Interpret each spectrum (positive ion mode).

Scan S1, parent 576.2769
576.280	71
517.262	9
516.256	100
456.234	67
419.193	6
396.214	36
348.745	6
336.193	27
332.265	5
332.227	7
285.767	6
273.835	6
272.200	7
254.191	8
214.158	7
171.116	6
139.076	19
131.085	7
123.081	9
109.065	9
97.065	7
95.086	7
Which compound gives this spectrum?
Losses from the precursor: C2H4O2 to 516.256, C6H12O6 to 396.214. By mass alone: 171.116 C13H15+, 139.076 C8H11O2+, 131.085 C10H11+, 123.081 C8H11O+, 109.065 C7H9O+, 97.065 C6H9O+, 95.086 C7H11+. No confident formula. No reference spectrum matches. Elutes at 5.5 min.

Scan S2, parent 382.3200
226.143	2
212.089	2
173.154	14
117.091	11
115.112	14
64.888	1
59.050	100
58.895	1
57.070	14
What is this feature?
By mass alone: 173.154 C10H21O2+, 117.091 C6H13O2+, 115.112 C7H15O+, 59.050 C3H7O+, 57.070 C4H9+. No confident formula. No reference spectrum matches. Elutes at 5.6 min.

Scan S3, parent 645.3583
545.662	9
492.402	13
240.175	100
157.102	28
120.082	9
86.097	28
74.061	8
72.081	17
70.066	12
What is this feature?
By mass alone: 86.097 C5H12N+, 74.061 C3H8NO+, 72.081 C4H10N+, 70.066 C4H8N+. Commonly read as 86.097 (leucine or isoleucine immonium), though other structures fit. No confident formula. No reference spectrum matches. Elutes at 5.6 min.

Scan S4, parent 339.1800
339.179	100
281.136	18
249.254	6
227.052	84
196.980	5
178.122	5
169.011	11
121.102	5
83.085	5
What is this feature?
By mass alone: 121.102 C9H13+, 83.085 C6H11+. No confident formula. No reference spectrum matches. Elutes at 5.6 min.

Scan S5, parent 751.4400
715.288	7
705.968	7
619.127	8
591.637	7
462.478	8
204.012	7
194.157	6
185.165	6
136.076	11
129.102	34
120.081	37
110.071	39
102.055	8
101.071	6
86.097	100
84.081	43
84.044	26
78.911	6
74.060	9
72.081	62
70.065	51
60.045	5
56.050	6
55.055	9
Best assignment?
By mass alone: 136.076 C8H10NO+, 129.102 C6H13N2O+, 120.081 C8H10N+, 110.071 C5H8N3+, 102.055 C4H8NO2+, 101.071 C4H9N2O+, 86.097 C5H12N+, 84.081 C5H10N+, 84.044 C4H6NO+, 74.060 C3H8NO+, 72.081 C4H10N+, 70.065 C4H8N+, 60.045 C2H6NO+, 56.050 C3H6N+, 55.055 C4H7+. Commonly read as 120.081 (phenylalanine immonium), 110.071 (histidine immonium), 86.097 (leucine or isoleucine immonium), though other structures fit. No confident formula. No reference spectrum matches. Elutes at 5.6 min.

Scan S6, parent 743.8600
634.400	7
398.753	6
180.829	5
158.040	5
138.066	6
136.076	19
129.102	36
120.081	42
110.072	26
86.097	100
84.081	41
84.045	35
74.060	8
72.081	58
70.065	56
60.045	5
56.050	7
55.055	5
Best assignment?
By mass alone: 138.066 C6H8N3O+, 136.076 C8H10NO+, 129.102 C6H13N2O+, 120.081 C8H10N+, 110.072 C5H8N3+, 86.097 C5H12N+, 84.081 C5H10N+, 84.045 C4H6NO+, 74.060 C3H8NO+, 72.081 C4H10N+, 70.065 C4H8N+, 60.045 C2H6NO+, 56.050 C3H6N+. Commonly read as 136.076 (tyrosine immonium), 120.081 (phenylalanine immonium), 110.072 (histidine immonium), though other structures fit. Ranked ion formulas (unconfirmed): C17H13BrCl2N3O21+, score 0.10. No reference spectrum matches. Elutes at 5.8 min.

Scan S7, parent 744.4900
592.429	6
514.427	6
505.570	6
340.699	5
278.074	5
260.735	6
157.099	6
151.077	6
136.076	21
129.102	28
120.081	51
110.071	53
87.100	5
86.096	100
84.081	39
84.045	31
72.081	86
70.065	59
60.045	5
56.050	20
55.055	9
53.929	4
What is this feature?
By mass alone: 136.076 C8H10NO+, 129.102 C6H13N2O+, 120.081 C8H10N+, 110.071 C5H8N3+, 86.096 C5H12N+, 84.081 C5H10N+, 84.045 C4H6NO+, 72.081 C4H10N+, 70.065 C4H8N+, 60.045 C2H6NO+, 56.050 C3H6N+, 55.055 C4H7+. Commonly read as 136.076 (tyrosine immonium), 120.081 (phenylalanine immonium), 110.071 (histidine immonium), though other structures fit. No confident formula. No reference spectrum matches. Elutes at 5.8 min.

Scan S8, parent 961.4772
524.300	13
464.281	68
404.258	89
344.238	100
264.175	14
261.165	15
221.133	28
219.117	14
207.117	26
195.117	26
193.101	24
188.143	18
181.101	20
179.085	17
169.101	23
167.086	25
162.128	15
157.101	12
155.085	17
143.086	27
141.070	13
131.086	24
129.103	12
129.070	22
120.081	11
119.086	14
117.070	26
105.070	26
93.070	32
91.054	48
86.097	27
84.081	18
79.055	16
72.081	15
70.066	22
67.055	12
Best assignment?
By mass alone: 169.101 C13H13+, 162.128 C11H16N+, 157.101 C12H13+, 155.085 C12H11+, 143.086 C11H11+, 141.070 C11H9+, 131.086 C10H11+, 129.103 C6H13N2O+, 129.070 C10H9+, 120.081 C8H10N+, 119.086 C9H11+, 117.070 C9H9+, 105.070 C8H9+, 93.070 C7H9+, 91.054 C7H7+, 86.097 C5H12N+, 84.081 C5H10N+, 79.055 C6H7+, 72.081 C4H10N+, 70.066 C4H8N+, 67.055 C5H7+. Commonly read as 91.054 (benzyl or tropylium), 86.097 (leucine or isoleucine immonium), 84.081 (lysine or pipecolate immonium), though other structures fit. No confident formula. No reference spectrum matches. Elutes at 6.2 min.

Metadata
Source: Mus musculus
Mass spectrometer: Q Exactive
Preparation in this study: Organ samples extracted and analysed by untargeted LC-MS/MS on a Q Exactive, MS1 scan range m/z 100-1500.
Sex: female
Material: brain
Dataset: ABX 3D Mouse Plates 22-28
Repository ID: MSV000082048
